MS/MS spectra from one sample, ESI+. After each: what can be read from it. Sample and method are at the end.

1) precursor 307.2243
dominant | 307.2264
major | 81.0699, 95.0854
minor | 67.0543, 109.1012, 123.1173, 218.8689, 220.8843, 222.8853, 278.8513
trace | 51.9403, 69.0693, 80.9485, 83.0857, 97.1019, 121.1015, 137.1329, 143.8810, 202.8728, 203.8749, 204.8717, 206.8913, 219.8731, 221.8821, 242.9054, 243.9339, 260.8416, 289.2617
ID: Small ions: 137.1329 C10H17+, 123.1173 C9H15+, 109.1012 C8H13+, 95.0854 C7H11+, 83.0857 C6H11+, 81.0699 C6H9+, 67.0543 C5H7+. Candidate ion formulas, none certain: C17H32NaO3+ 0.12. The spectrum may be mixed. Retention 15.5 min. CE 32.

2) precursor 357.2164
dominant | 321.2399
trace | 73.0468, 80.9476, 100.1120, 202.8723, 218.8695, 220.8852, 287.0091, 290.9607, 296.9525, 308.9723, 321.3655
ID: Best ion formula, uncertain: C18H35ClNaO3+. The spectrum may be mixed. Retention 15.5 min. CE 32.
Chance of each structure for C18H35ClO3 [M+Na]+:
- CCCCCCC(O)C(Cl)CCCCCCCCCC(=O)O 0.06
- CCCCCCC(Cl)C(O)CCCCCCCCCC(=O)O 0.03
- 9-Chloro-10-hydroxyoctadecanoic acid, CCCCCCCCC(O)C(Cl)CCCCCCCC(=O)O 0.03
- not listed 0.88
Peaks:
- 321.2399 C18H34NaO3+

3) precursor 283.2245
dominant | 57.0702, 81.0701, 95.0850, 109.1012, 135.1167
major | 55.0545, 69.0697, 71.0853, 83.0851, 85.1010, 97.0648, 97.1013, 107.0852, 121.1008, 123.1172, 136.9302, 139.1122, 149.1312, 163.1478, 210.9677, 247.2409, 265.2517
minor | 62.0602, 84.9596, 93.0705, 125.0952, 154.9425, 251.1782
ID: Small ions: 163.1478 C12H19+, 121.1008 C9H13+, 107.0852 C8H11+, 95.0850 C7H11+, 85.1010 C6H13+, 83.0851 C6H11+, 81.0701 C6H9+, 71.0853 C5H11+, 69.0697 C5H9+, 62.0602 C2H8NO+, 57.0702 C4H9+, 55.0545 C4H7+. The spectrum may be mixed. Retention 15.5 min. CE 32.

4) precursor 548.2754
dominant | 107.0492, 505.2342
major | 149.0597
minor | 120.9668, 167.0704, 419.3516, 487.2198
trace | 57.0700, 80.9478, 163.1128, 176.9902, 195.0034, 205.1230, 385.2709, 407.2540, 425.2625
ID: Tentatively the lipid LPE 22:6 (C27H44NO7P, [M+Na]+). Retention 15.5 min. CE 32.
Peaks:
- 57.0700 C4H9+
- 107.0492 C7H7O+
- 149.0597 C9H9O2+
- 163.1128 C11H15O+
- 167.0704 C9H11O3+
- 195.0034 C3H9NaO6P+
- 505.2342 C25H39NaO7P+

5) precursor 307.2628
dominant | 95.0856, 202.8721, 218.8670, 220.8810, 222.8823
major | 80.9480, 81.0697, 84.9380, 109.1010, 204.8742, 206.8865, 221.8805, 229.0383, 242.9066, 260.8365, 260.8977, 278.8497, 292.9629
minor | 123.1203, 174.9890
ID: Best ion formula, uncertain: C20H35O2+. This spectrum alone may not be enough to confirm it. The spectrum may be mixed. Retention 15.5 min. CE 32.

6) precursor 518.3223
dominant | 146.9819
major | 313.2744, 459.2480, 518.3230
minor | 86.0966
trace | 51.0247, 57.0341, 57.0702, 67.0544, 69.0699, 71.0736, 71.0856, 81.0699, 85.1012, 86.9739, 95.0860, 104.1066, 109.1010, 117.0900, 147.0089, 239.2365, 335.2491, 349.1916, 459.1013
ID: Probably LPC 16:0, C24H50NO7P, as [M+Na]+. Retention 15.5 min. CE 32.
Peaks:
- 57.0702 C4H9+
- 71.0856 C5H11+
- 85.1012 C6H13+
- 86.0966 C5H12N+
- 95.0860 C7H11+
- 146.9819 C2H5NaO4P+
- 313.2744 C19H37O3+
- 459.2480 C21H41NaO7P+
- 518.3230 precursor

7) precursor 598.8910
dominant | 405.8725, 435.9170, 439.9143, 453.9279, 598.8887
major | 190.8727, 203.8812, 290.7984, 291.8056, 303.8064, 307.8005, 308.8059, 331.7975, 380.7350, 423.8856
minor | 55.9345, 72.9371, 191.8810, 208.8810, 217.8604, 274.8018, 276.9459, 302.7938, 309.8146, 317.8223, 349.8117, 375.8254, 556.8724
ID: Likely inorganic or metal-containing ion. Retention 15.5 min. CE 32.

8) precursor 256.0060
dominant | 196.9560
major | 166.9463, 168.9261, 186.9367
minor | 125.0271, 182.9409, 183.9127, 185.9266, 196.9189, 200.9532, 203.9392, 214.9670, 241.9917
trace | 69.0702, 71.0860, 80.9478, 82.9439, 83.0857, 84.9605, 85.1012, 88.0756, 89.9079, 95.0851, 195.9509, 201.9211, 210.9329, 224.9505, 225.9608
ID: Likely inorganic or metal-containing ion. Retention 15.5 min. CE 32.

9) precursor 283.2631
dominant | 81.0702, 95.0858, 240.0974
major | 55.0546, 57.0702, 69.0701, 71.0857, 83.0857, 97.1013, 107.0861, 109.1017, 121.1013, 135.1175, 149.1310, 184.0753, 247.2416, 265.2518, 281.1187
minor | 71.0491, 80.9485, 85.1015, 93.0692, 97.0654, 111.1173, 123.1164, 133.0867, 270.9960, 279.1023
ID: Losses from the precursor: H2O to 265.2518, 2 H2O to 247.2416. Small ions: 123.1164 C9H15+, 111.1173 C8H15+, 109.1017 C8H13+, 97.1013 C7H13+, 97.0654 C6H9O+, 95.0858 C7H11+, 85.1015 C6H13+, 83.0857 C6H11+, 81.0702 C6H9+, 71.0857 C5H11+, 71.0491 C4H7O+, 69.0701 C5H9+, 57.0702 C4H9+, 55.0546 C4H7+. Retention 15.5 min. CE 32.

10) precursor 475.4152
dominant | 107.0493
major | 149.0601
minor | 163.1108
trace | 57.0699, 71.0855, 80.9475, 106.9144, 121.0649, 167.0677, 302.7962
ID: [M+H]+ of C31H54O3; probably octadecyl 3-(3-tert-butyl-4-hydroxyphenyl)propanoate, CCCCCCCCCCCCCCCCCCOC(=O)CCc1ccc(O)c(C(C)(C)C)c1 or a near isomer. Retention 15.5 min. CE 32.
Chance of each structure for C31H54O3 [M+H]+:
- octadecyl 3-(3-tert-butyl-4-hydroxyphenyl)propanoate, CCCCCCCCCCCCCCCCCCOC(=O)CCc1ccc(O)c(C(C)(C)C)c1 0.71
- tetradecyl 3-(3,5-ditert-butyl-4-hydroxyphenyl)propanoate, CCCCCCCCCCCCCCOC(=O)CCc1cc(C(C)(C)C)c(O)c(C(C)(C)C)c1 0.04
- not listed 0.25
Peaks:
- 57.0699 C4H9+
- 107.0493 C7H7O+
- 121.0649 C8H9O+
- 149.0601 C9H9O2+

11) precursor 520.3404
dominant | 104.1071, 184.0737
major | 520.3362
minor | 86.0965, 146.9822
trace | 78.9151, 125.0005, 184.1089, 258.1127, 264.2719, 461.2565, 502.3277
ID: Tentatively the lipid LPC 18:2 (C26H50NO7P, [M+H]+). Retention 15.5 min. CE 32.
Peaks:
- 86.0965 C5H12N+
- 104.1071 C5H14NO+
- 125.0005 C2H6O4P+
- 184.0737 C5H15NO4P+
- 184.1089 C6H19NO3P+
- 258.1127 C15H16NO3+
- 502.3277 C26H49NO6P+
- 520.3362 precursor

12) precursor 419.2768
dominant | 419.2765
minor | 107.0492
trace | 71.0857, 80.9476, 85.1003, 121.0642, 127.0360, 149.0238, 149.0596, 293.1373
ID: Small ions: 107.0492 C7H7O+, 71.0857 C5H11+. Candidate ion formulas, none certain: C23H40NaO5+ 0.29. Retention 15.5 min. CE 32.

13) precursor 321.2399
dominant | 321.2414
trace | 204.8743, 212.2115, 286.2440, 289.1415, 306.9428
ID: Best ion formula, uncertain: C18H34NaO3+. A better scan would help confirm this. Retention 15.5 min. CE 32.

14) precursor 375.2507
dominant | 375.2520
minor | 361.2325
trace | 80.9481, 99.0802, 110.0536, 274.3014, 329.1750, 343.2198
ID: The ion is C21H36NaO4+. Another ion of the same compound would help confirm this. Retention 15.5 min. CE 32.

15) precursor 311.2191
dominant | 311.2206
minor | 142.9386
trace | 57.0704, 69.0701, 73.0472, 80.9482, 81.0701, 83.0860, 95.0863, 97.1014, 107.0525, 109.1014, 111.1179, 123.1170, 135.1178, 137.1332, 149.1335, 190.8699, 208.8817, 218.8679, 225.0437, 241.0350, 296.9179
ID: Best ion formula, uncertain: C16H32NaO4+. A better scan would help confirm this. The spectrum may be mixed. Retention 15.5 min. CE 32.

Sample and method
Organism: Homo sapiens
Instrument: Thermo Q Exactive HF-X Orbitrap
Preparation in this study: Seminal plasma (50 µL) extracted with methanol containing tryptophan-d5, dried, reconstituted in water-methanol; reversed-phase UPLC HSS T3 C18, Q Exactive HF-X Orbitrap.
Run details: material: seminal plasma; birth outcome: Live birth; clinical group: normal semen quality; chromatography: Reversed phase; Acquity UPLC HSS T3 C18 (100 x 2.1mm, 1.8um); seminal quality: NSQ
Project: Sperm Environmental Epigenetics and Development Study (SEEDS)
